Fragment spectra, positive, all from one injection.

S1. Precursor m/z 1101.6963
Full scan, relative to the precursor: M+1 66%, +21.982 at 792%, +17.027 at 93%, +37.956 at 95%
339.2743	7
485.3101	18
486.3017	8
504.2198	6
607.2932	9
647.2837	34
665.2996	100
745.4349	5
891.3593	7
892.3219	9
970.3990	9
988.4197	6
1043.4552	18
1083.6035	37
Tentatively Aureobasidin A, CCC(C)C1NC(=O)C2CCCN2C(=O)C(Cc2ccccc2)N(C)C(=O)C(Cc2ccccc2)NC(=O)C(C(C)C)N(C)C(=O)C(C(C)CC)OC(=O)C(C(C)(C)O)N(C)C(=O)C(CC(C)C)NC(=O)C(C(C)C)N(C)C1=O or a related isomer (C60H92N8O11, [M+H]+). RT 50.7 min. CE 35.
Possible structures for C60H92N8O11 [M+H]+ (probability): Aureobasidin A, CCC(C)C1NC(=O)C2CCCN2C(=O)C(Cc2ccccc2)N(C)C(=O)C(Cc2ccccc2)NC(=O)C(C(C)C)N(C)C(=O)C(C(C)CC)OC(=O)C(C(C)(C)O)N(C)C(=O)C(CC(C)C)NC(=O)C(C(C)C)N(C)C1=O: 0.56 | not listed: 0.44

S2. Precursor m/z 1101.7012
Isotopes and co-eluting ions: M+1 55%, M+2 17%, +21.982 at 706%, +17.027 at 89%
339.2308	7
485.2755	31
486.2178	9
607.2726	13
632.4189	5
647.2643	28
665.2554	100	C32H37N6O10+
891.4131	10
892.4677	8
970.4127	6
988.3593	5
1043.4102	18
1083.6273	28
Tentatively Aureobasidin A, CCC(C)C1NC(=O)C2CCCN2C(=O)C(Cc2ccccc2)N(C)C(=O)C(Cc2ccccc2)NC(=O)C(C(C)C)N(C)C(=O)C(C(C)CC)OC(=O)C(C(C)(C)O)N(C)C(=O)C(CC(C)C)NC(=O)C(C(C)C)N(C)C1=O or a related isomer (C60H92N8O11, [M+H]+). RT 50.3 min. CE 35.
Possible structures for C60H92N8O11 [M+H]+ (probability): Aureobasidin A, CCC(C)C1NC(=O)C2CCCN2C(=O)C(Cc2ccccc2)N(C)C(=O)C(Cc2ccccc2)NC(=O)C(C(C)C)N(C)C(=O)C(C(C)CC)OC(=O)C(C(C)(C)O)N(C)C(=O)C(CC(C)C)NC(=O)C(C(C)C)N(C)C1=O: 0.56 | not listed: 0.44

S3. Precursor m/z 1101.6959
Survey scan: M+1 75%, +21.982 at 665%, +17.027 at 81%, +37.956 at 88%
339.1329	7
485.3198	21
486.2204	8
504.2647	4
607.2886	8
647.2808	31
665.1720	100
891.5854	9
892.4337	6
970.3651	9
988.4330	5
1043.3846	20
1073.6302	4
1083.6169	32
Ion formula probably C60H93N8O11+. Much of the strong signal is not assigned to this ion. RT 50.2 min. CE 35.

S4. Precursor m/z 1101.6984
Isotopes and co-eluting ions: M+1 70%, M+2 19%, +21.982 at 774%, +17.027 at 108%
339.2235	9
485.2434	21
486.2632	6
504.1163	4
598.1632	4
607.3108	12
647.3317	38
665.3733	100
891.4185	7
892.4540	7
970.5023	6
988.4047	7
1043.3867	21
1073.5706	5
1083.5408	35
Tentatively Aureobasidin A, CCC(C)C1NC(=O)C2CCCN2C(=O)C(Cc2ccccc2)N(C)C(=O)C(Cc2ccccc2)NC(=O)C(C(C)C)N(C)C(=O)C(C(C)CC)OC(=O)C(C(C)(C)O)N(C)C(=O)C(CC(C)C)NC(=O)C(C(C)C)N(C)C1=O or a related isomer (C60H92N8O11, [M+H]+). RT 50.7 min. CE 35.
Possible structures for C60H92N8O11 [M+H]+ (probability): Aureobasidin A, CCC(C)C1NC(=O)C2CCCN2C(=O)C(Cc2ccccc2)N(C)C(=O)C(Cc2ccccc2)NC(=O)C(C(C)C)N(C)C(=O)C(C(C)CC)OC(=O)C(C(C)(C)O)N(C)C(=O)C(CC(C)C)NC(=O)C(C(C)C)N(C)C1=O: 0.56 | not listed: 0.44

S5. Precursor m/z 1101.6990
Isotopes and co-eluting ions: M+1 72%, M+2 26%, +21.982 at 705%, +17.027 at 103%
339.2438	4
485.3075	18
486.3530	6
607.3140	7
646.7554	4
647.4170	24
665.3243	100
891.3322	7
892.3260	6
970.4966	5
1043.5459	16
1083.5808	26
Tentatively Aureobasidin A, CCC(C)C1NC(=O)C2CCCN2C(=O)C(Cc2ccccc2)N(C)C(=O)C(Cc2ccccc2)NC(=O)C(C(C)C)N(C)C(=O)C(C(C)CC)OC(=O)C(C(C)(C)O)N(C)C(=O)C(CC(C)C)NC(=O)C(C(C)C)N(C)C1=O or a related isomer (C60H92N8O11, [M+H]+). RT 50.3 min. CE 35.
Possible structures for C60H92N8O11 [M+H]+ (probability): Aureobasidin A, CCC(C)C1NC(=O)C2CCCN2C(=O)C(Cc2ccccc2)N(C)C(=O)C(Cc2ccccc2)NC(=O)C(C(C)C)N(C)C(=O)C(C(C)CC)OC(=O)C(C(C)(C)O)N(C)C(=O)C(CC(C)C)NC(=O)C(C(C)C)N(C)C1=O: 0.56 | not listed: 0.44

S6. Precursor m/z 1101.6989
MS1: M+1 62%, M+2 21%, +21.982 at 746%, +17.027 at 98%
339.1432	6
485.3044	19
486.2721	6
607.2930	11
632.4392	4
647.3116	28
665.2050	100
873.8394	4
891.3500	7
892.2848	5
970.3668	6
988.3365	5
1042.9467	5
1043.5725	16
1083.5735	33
Tentatively Aureobasidin A, CCC(C)C1NC(=O)C2CCCN2C(=O)C(Cc2ccccc2)N(C)C(=O)C(Cc2ccccc2)NC(=O)C(C(C)C)N(C)C(=O)C(C(C)CC)OC(=O)C(C(C)(C)O)N(C)C(=O)C(CC(C)C)NC(=O)C(C(C)C)N(C)C1=O or a related isomer (C60H92N8O11, [M+H]+). RT 50.2 min. CE 35.
Possible structures for C60H92N8O11 [M+H]+ (probability): Aureobasidin A, CCC(C)C1NC(=O)C2CCCN2C(=O)C(Cc2ccccc2)N(C)C(=O)C(Cc2ccccc2)NC(=O)C(C(C)C)N(C)C(=O)C(C(C)CC)OC(=O)C(C(C)(C)O)N(C)C(=O)C(CC(C)C)NC(=O)C(C(C)C)N(C)C1=O: 0.56 | not listed: 0.44

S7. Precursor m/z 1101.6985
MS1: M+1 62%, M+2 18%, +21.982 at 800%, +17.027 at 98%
339.2456	5
485.2884	23
486.3362	5
504.2719	6
598.4521	4
607.2125	7
647.2855	31
665.2654	100
745.2473	4
891.4523	9	C45H63N8O11+
892.4658	5
970.4014	6
1043.5503	10
1073.5588	4
1083.5360	33
Tentatively Aureobasidin A, CCC(C)C1NC(=O)C2CCCN2C(=O)C(Cc2ccccc2)N(C)C(=O)C(Cc2ccccc2)NC(=O)C(C(C)C)N(C)C(=O)C(C(C)CC)OC(=O)C(C(C)(C)O)N(C)C(=O)C(CC(C)C)NC(=O)C(C(C)C)N(C)C1=O or a related isomer (C60H92N8O11, [M+H]+). RT 50.6 min. CE 35.

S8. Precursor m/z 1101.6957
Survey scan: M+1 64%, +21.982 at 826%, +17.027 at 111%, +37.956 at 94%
339.2986	9
485.3316	27
486.3501	8
607.2542	8
647.3828	37
665.2198	100	C31H33N6O11+
745.3074	5	C39H45N4O11+
891.5210	9	C48H71N6O10+
892.3943	6
970.6030	5
1043.4032	19
1083.6339	40
Tentatively Aureobasidin A, CCC(C)C1NC(=O)C2CCCN2C(=O)C(Cc2ccccc2)N(C)C(=O)C(Cc2ccccc2)NC(=O)C(C(C)C)N(C)C(=O)C(C(C)CC)OC(=O)C(C(C)(C)O)N(C)C(=O)C(CC(C)C)NC(=O)C(C(C)C)N(C)C1=O or a related isomer (C60H92N8O11, [M+H]+). RT 50.7 min. CE 35.
Possible structures for C60H92N8O11 [M+H]+ (probability): Aureobasidin A, CCC(C)C1NC(=O)C2CCCN2C(=O)C(Cc2ccccc2)N(C)C(=O)C(Cc2ccccc2)NC(=O)C(C(C)C)N(C)C(=O)C(C(C)CC)OC(=O)C(C(C)(C)O)N(C)C(=O)C(CC(C)C)NC(=O)C(C(C)C)N(C)C1=O: 0.56 | not listed: 0.44

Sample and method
Study organism: Brassica oleracea var. capitata
Acquired on: LTQ-FT (Thermo Fisher Scientific)
This injection: cultivar: T-767; tissue: leaf; organism: Brassica oleracea var. capitata
Dataset: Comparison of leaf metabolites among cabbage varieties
